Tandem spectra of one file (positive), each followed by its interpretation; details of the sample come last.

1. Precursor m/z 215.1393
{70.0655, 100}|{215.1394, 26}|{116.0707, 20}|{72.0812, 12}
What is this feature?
Likely formula C10H18N2O3 ([M+H]+, ion C10H19N2O3+). Class: Carboxylic acids and derivatives. Retention 0.4 min.
Annotated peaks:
70.0655 C4H8N+
72.0812 C4H10N+
116.0707 C5H10NO2+ loss of C5H9NO
215.1394 C10H19N2O3+ (precursor)
Candidates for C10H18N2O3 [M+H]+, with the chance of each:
H-Pro-Val-OH, CC(C)C(NC(=O)C1CCCN1)C(=O)O: 11%
other: 89%

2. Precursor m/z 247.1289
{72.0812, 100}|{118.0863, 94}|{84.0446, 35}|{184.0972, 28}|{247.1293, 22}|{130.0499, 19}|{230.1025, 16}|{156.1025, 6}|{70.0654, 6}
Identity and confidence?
[M+H]+ of C10H18N2O5, probably gamma-glutamylvaline, CC(C)C(NC(=O)CCC(N)C(=O)O)C(=O)O. Class: Carboxylic acids and derivatives. Retention 0.4 min.
Annotated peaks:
70.0654 C4H8N+
72.0812 C4H10N+ valine immonium
84.0446 C4H6NO+
118.0863 C5H12NO2+ from *NC(C(=O)O)C(C)C
130.0499 C5H8NO3+ from *C(=O)CCC(N)C(=O)O
156.1025 C8H14NO2+ loss of C2H5NO3
184.0972 C9H14NO3+ loss of CH5NO2
230.1025 C10H16NO5+ loss of NH3
247.1293 C10H19N2O5+ (precursor)
Candidates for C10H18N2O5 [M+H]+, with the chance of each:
gamma-glutamylvaline, CC(C)C(NC(=O)CCC(N)C(=O)O)C(=O)O: 71%
2-amino-5-[[(1S)-1-carboxybutyl]amino]-5-oxopentanoic acid, CCCC(NC(=O)CCC(N)C(=O)O)C(=O)O: 4%
other: 25%

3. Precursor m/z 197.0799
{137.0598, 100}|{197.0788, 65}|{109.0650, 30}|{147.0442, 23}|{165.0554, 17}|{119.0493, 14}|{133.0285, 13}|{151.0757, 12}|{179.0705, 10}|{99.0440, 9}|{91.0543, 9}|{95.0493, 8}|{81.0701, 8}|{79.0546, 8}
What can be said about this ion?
Mass differences fit C2H4O2 to 137.0598. Small ions: 151.0757 C9H11O2+, 137.0598 C8H9O2+, 109.0650 C7H9O+, 99.0440 C5H7O2+, 95.0493 C6H7O+, 91.0543 C7H7+, 81.0701 C6H9+, 79.0546 C6H7+. No confident formula. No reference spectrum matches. Retention 0.4 min.

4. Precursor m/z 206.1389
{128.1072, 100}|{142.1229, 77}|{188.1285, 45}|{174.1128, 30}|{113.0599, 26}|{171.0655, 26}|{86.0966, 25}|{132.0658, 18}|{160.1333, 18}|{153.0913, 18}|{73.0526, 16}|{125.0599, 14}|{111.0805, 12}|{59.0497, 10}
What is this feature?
[M+H]+ of C9H19NO4; probably Dexpanthenol, CC(C)(CO)C(O)C(=O)NCCCO or a near isomer. Retention 0.4 min.
Annotated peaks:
59.0497 C3H7O+
86.0966 C5H12N+
111.0805 C7H11O+ loss of C2H9NO3
113.0599 C6H9O2+ loss of C3H11NO2
125.0599 C7H9O2+ loss of C2H11NO2
128.1072 C7H14NO+ loss of C2H6O3
132.0658 C5H10NO3+ loss of C4H10O
142.1229 C8H16NO+ loss of CH2O2 + H2O
153.0913 C9H13O2+ loss of 2 H2O + NH3
160.1333 C8H18NO2+ loss of CH2O2
174.1128 C8H16NO3+ loss of CH4O
188.1285 C9H18NO3+ loss of H2O
Candidates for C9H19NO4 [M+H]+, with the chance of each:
Dexpanthenol, CC(C)(CO)C(O)C(=O)NCCCO: 47%
2,4-dihydroxy-2-(3-hydroxypropylamino)-3,3-dimethylbutanal, CC(C)(CO)C(O)(C=O)NCCCO: 4%
other: 49%

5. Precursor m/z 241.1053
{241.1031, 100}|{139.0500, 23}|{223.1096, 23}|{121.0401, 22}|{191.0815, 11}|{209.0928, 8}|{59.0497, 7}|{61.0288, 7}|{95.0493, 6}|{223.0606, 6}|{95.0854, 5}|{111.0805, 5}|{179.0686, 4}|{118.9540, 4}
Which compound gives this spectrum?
Small ions: 111.0805 C7H11O+, 95.0854 C7H11+, 95.0493 C6H7O+, 61.0288 C2H5O2+. No confident formula. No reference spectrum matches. Retention 0.4 min.

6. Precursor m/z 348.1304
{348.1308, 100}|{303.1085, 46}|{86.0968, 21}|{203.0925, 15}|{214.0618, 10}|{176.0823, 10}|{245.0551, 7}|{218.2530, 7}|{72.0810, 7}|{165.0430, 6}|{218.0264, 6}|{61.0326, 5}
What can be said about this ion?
Likely formula C15H17N5O5 ([M+H]+, ion C15H18N5O5+). This scan alone may not settle the call. Retention 0.5 min.
Annotated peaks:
72.0810 C4H10N+
86.0968 C5H12N+
165.0430 C8H7NO3+•
176.0823 C9H10N3O+
214.0618 C11H8N3O2+
245.0551 C12H9N2O4+
303.1085 C14H15N4O4+ loss of CH3NO
348.1308 C15H18N5O5+ (precursor)

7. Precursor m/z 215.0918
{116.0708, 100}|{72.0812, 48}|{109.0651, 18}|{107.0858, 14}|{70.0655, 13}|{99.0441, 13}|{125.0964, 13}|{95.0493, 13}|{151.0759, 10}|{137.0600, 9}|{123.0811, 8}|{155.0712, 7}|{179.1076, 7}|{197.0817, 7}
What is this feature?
Small ions: 151.0759 C9H11O2+, 137.0600 C8H9O2+, 125.0964 C8H13O+, 109.0651 C7H9O+, 107.0858 C8H11+, 99.0441 C5H7O2+, 95.0493 C6H7O+, 72.0812 C4H10N+, 70.0655 C4H8N+. No confident formula. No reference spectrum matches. Retention 0.5 min.

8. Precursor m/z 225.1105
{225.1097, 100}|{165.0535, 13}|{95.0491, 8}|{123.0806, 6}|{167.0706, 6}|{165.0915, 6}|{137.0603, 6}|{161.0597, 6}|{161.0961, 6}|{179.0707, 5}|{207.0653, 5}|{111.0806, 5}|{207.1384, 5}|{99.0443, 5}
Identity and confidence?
Tentative composition C10H18NaO4+. This scan alone may not settle the call. Retention 0.5 min.

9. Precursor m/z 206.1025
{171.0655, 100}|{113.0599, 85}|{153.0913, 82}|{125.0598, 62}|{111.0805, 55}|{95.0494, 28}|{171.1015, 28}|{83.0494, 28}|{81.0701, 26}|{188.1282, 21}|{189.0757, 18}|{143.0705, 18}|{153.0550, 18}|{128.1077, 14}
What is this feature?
Tentative composition C8H16NO5+. Retention 0.5 min.
Annotated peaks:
81.0701 C6H9+
83.0494 C5H7O+
95.0494 C6H7O+
111.0805 C7H11O+ loss of CH5NO4
113.0599 C6H9O2+ loss of C2H7NO3
125.0598 C7H9O2+ loss of CH7NO3
143.0705 C7H11O3+ loss of CH5NO2
153.0550 C8H9O3+ loss of 2 H2O + NH3
171.0655 C8H11O4+ loss of H2O + NH3
189.0757 C8H13O5+ loss of NH3

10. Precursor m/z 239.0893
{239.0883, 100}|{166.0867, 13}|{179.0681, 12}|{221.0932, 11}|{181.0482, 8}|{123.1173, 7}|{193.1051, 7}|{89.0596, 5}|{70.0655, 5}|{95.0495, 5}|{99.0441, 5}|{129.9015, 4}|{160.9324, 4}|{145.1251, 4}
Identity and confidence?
Mass differences fit C2H4O2 to 179.0681. Small ions: 166.0867 C9H12NO2+, 99.0441 C5H7O2+, 95.0495 C6H7O+, 89.0596 C4H9O2+, 70.0655 C4H8N+. Commonly read as 89.0596 (polyethylene glycol unit), 70.0655 (proline immonium), though other structures fit. No confident formula. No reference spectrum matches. Retention 0.5 min.

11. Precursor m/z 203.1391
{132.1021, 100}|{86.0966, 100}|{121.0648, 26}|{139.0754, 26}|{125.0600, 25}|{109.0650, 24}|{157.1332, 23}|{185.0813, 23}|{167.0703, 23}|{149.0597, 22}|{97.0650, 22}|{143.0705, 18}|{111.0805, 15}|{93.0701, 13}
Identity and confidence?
Tentatively Ala-Leu, CC(C)CC(NC(=O)C(C)N)C(=O)O or a related isomer (C9H18N2O3, [M+H]+). Class: Carboxylic acids and derivatives. Retention 0.5 min.
Annotated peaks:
86.0966 C5H12N+
93.0701 C7H9+
97.0650 C6H9O+
109.0650 C7H9O+ loss of C2H10N2O2
111.0805 C7H11O+ loss of C2H8N2O2
121.0648 C8H9O+ loss of CH10N2O2
125.0600 C7H9O2+ loss of C2H10N2O
132.1021 C6H14NO2+ loss of C3H5NO
139.0754 C8H11O2+ loss of CH8N2O
143.0705 C7H11O3+ loss of C2H8N2
157.1332 C8H17N2O+ loss of CH2O2
Candidates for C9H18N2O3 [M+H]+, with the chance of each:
Ala-Leu, CC(C)CC(NC(=O)C(C)N)C(=O)O: 46%
Ala-Ile, CCC(C)C(NC(=O)C(C)N)C(=O)O: 18%
other: 36%

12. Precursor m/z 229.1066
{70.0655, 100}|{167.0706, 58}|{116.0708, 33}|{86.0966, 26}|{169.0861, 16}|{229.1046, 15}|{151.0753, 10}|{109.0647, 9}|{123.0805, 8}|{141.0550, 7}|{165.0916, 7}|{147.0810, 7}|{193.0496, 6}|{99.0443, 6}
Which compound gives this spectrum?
Mass differences fit C2H4O2 to 169.0861. Small ions: 169.0861 C9H13O3+, 167.0706 C9H11O3+, 165.0916 C10H13O2+, 141.0550 C7H9O3+, 109.0647 C7H9O+, 99.0443 C5H7O2+, 86.0966 C5H12N+, 70.0655 C4H8N+. Commonly read as 86.0966 (leucine or isoleucine immonium), 70.0655 (proline immonium), though other structures fit. No confident formula. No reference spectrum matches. Retention 0.5 min.

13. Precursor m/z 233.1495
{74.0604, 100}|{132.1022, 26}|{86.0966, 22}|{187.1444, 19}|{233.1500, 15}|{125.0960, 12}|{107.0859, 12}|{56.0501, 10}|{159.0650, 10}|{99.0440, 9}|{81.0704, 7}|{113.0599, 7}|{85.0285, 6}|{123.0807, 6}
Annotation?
Likely formula C10H20N2O4 ([M+H]+, ion C10H21N2O4+). Class: Carboxylic acids and derivatives. Retention 0.5 min.
Annotated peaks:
56.0501 C3H6N+
74.0604 C3H8NO+
81.0704 C6H9+
85.0285 C4H5O2+
86.0966 C5H12N+
99.0440 C5H7O2+
107.0859 C8H11+
113.0599 C6H9O2+
125.0960 C8H13O+
132.1022 C6H14NO2+
159.0650 C7H11O4+ loss of C3H10N2
187.1444 C9H19N2O2+ loss of CH2O2
233.1500 C10H21N2O4+ (precursor)
Candidates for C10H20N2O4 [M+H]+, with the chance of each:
Threonylleucine, CC(C)CC(NC(=O)C(N)C(C)O)C(=O)O: 30%
Thr-Ile, CCC(C)C(NC(=O)C(N)C(C)O)C(=O)O: 10%
other: 60%

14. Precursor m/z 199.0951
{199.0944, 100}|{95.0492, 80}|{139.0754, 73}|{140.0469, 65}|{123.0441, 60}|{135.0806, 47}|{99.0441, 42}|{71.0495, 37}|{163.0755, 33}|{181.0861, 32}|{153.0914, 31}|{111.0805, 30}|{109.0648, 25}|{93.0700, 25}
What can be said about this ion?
Small ions: 153.0914 C9H13O2+, 139.0754 C8H11O2+, 135.0806 C9H11O+, 123.0441 C7H7O2+, 111.0805 C7H11O+, 109.0648 C7H9O+, 99.0441 C5H7O2+, 95.0492 C6H7O+, 93.0700 C7H9+, 71.0495 C4H7O+. No confident formula. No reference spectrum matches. Retention 0.7 min.

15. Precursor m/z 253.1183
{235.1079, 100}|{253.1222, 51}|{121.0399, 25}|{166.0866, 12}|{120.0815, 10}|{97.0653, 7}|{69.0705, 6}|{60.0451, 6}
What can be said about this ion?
Mass differences fit H2O to 235.1079. Tentative formulas, best first: C12H17N2O4+ 0.96. If right, neutral C12H16N2O4, [M+H]+. Assuming C12H17N2O4+: assigned ions: 235.1079 C12H15N2O3+, 166.0866 C9H12NO2+, 121.0399 C6H5N2O+, 120.0815 C8H10N+, 97.0653 C6H9O+, 69.0705 C5H9+, 60.0451 C2H6NO+. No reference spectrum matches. Retention 0.7 min.

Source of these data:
Source: Homo sapiens
Mass spectrometer: Q Exactive
Study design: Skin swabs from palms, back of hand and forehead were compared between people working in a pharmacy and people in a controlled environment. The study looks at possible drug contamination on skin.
Material: skin swab
Data set: Pharm vs Control Skin study
MassIVE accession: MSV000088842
